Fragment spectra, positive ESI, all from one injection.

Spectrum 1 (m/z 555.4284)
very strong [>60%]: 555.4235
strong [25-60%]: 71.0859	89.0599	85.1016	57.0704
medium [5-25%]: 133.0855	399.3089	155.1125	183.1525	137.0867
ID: Low-mass fragments fit 89.0599 C4H9O2+, 85.1016 C6H13+, 71.0859 C5H11+, 57.0704 C4H9+. RT 515 s.

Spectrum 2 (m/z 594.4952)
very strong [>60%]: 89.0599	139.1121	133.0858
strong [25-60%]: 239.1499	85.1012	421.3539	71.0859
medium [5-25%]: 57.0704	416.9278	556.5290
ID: Low-mass fragments fit 139.1121 C9H15O+, 133.0858 C6H13O3+, 89.0599 C4H9O2+, 85.1012 C6H13+, 71.0859 C5H11+, 57.0704 C4H9+. Candidate ion formulas, none certain: C32H68NO8+ 0.41. RT 517 s.

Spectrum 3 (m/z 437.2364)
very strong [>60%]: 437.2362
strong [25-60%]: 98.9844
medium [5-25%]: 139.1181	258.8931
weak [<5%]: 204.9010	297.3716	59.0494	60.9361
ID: Tentatively Nonaethylene glycol, OCCOCCOCCOCCOCCOCCOCCOCCOCCO (C18H38O10, [M+Na]+). This ion alone may not settle the call. Confidence 0.54. RT 520 s.
Assigned peaks: m/z 437.2362 C18H38NaO10+ precursor | m/z 59.0494 C3H7O+

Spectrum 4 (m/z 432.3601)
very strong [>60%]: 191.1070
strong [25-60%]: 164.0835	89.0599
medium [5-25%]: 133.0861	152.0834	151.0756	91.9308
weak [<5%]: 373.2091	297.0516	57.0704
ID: Low-mass fragments fit 133.0861 C6H13O3+, 89.0599 C4H9O2+. RT 521 s.

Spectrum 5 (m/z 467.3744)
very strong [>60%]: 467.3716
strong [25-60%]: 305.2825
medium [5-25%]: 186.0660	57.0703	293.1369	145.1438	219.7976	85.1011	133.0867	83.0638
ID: Tentative composition C28H51O5+. This scan alone may not settle the call. RT 527 s.

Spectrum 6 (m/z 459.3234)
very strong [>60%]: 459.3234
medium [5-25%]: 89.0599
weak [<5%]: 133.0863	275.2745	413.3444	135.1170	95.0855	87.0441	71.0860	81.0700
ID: Tentative composition C30H44NaO2+. This ion alone may not settle the call. Confidence 0.68. RT 527 s.
Assigned peaks: m/z 459.3234 C30H44NaO2+ precursor | m/z 275.2745 C20H35+ (C10H9NaO2 lost) | m/z 135.1170 C10H15+ | m/z 95.0855 C7H11+ | m/z 87.0441 C4H7O2+ | m/z 81.0700 C6H9+ | m/z 71.0860 C5H11+

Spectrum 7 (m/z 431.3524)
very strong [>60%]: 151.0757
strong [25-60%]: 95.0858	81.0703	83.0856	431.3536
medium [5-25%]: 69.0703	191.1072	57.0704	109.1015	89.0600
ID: Composition C28H47O3+; not identified further. Likely class: Prenol lipids. This scan alone may not settle the call. Confidence 0.93. RT 532 s.
Assigned peaks: m/z 431.3536 C28H47O3+ precursor | m/z 191.1072 C12H15O2+ | m/z 151.0757 C9H11O2+ | m/z 109.1015 C8H13+ | m/z 95.0858 C7H11+ | m/z 83.0856 C6H11+ | m/z 81.0703 C6H9+ | m/z 69.0703 C5H9+ | m/z 57.0704 C4H9+

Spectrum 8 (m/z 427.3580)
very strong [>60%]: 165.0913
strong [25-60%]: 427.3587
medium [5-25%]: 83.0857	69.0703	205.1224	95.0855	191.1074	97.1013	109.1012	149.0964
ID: [M+H]+ of C29H46O2; a weak lead is CC(C)=CCCC(C)=CCCC(C)CCCC1(C)CCc2c(C)c(O)c(C)c(C)c2O1 or something close to it. Likely class: Prenol lipids. Confidence 0.51. RT 533 s.
Assigned peaks: m/z 427.3587 C29H47O2+ precursor | m/z 205.1224 C13H17O2+ | m/z 191.1074 C12H15O2+ | m/z 165.0913 C10H13O2+ | m/z 149.0964 C10H13O+ | m/z 109.1012 C8H13+ | m/z 97.1013 C7H13+ | m/z 95.0855 C7H11+ | m/z 83.0857 C6H11+ | m/z 69.0703 C5H9+
Possible structures for C29H46O2 [M+H]+ (probability): CC(C)=CCCC(C)=CCCC(C)CCCC1(C)CCc2c(C)c(O)c(C)c(C)c2O1 (0.30) | other (0.70)

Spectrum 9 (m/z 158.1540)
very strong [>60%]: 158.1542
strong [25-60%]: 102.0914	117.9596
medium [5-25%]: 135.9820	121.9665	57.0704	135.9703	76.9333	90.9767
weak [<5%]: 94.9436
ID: C9H20NO+; most likely C9H19NO as [M+H]+. No structure assigned. RT 548 s.

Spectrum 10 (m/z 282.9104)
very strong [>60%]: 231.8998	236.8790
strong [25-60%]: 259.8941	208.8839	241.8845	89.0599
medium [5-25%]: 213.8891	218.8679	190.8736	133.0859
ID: Likely inorganic or metal-containing ion. Confidence 0.80. RT 564 s.

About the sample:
Organism or sample type: Homo sapiens
Acquired on: Q Exactive
Preparation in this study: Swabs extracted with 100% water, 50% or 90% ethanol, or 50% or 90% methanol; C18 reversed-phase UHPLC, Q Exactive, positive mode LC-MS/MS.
Sample: swab type: S2; material: feces; method: C18 RP-UHPLC Q Exactive positive; extract: 50% methanol
Title: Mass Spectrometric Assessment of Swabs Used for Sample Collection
Tags: Swab, metabolomics, GNPS, feces
Repository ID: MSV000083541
